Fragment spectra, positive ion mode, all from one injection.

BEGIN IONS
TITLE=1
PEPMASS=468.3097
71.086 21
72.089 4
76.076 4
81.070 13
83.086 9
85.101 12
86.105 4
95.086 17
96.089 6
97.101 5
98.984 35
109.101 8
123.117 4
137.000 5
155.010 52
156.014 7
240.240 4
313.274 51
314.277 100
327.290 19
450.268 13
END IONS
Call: Composition C22H47NO7P+; not identified further. Likely class: Glycerophospholipids. Eluted at 323 s.
Fragment ions: 327.290 C20H39O3+ (C2H8NO4P lost); 313.274 C19H37O3+ (C3H10NO4P lost); 155.010 C3H8O5P+; 137.000 C3H6O4P+; 109.101 C8H13+; 98.984 H4O4P+; 97.101 C7H13+; 95.086 C7H11+; 85.101 C6H13+; 83.086 C6H11+; 81.070 C6H9+; 71.086 C5H11+

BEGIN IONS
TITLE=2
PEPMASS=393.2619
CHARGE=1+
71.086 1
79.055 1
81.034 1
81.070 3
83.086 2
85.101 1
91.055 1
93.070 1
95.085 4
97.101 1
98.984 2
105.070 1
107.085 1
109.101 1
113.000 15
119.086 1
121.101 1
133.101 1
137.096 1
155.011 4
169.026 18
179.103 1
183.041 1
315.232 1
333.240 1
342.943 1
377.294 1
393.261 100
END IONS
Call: Tentative composition C21H38NaO5+. This ion alone may not settle the call. Eluted at 324 s.
Fragment ions: 393.261 precursor; 333.240 C19H34NaO3+ (C2H4O2 lost); 315.232 C21H31O2+ (H7NaO3 lost); 137.096 C9H13O+; 119.086 C9H11+; 109.101 C8H13+; 107.085 C8H11+; 105.070 C8H9+; 97.101 C7H13+; 95.085 C7H11+; 93.070 C7H9+; 83.086 C6H11+; 81.070 C6H9+; 81.034 C5H5O+; 71.086 C5H11+

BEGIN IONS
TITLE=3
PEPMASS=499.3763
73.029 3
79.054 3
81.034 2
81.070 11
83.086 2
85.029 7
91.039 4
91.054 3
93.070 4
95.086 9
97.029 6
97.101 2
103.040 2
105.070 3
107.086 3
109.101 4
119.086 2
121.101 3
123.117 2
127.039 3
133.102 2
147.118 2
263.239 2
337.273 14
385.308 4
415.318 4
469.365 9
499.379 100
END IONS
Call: Tentative composition C30H52NaO4+. Eluted at 330 s.
Fragment ions: 499.379 precursor; 469.365 C29H50NaO3+ (CH2O lost); 415.318 C25H44NaO3+ (C5H8O lost); 385.308 C24H42NaO2+ (C6H10O2 lost); 337.273 C21H37O3+ (C9H15NaO lost); 147.118 C11H15+; 127.039 C6H7O3+; 123.117 C9H15+; 119.086 C9H11+; 109.101 C8H13+; 107.086 C8H11+; 105.070 C8H9+; 103.040 C4H7O3+; 97.101 C7H13+; 97.029 C5H5O2+; 95.086 C7H11+; 93.070 C7H9+; 91.054 C7H7+; 91.039 C3H7O3+; 85.029 C4H5O2+; 83.086 C6H11+; 81.070 C6H9+; 81.034 C5H5O+; 79.054 C6H7+; 73.029 C3H5O2+

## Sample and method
Listed for the study as a whole: Homo sapiens, Solanum lycopersicum
MS platform: Q Exactive
Extract: 70/30 methanol/water, SPE
Method: C18-RTshift chromatography, positive mode, Q Exactive
Group: mixture percent fecal 1_fecal 2_tomato_serum: 20_40_20_20
Material: mixture of extracts
Title: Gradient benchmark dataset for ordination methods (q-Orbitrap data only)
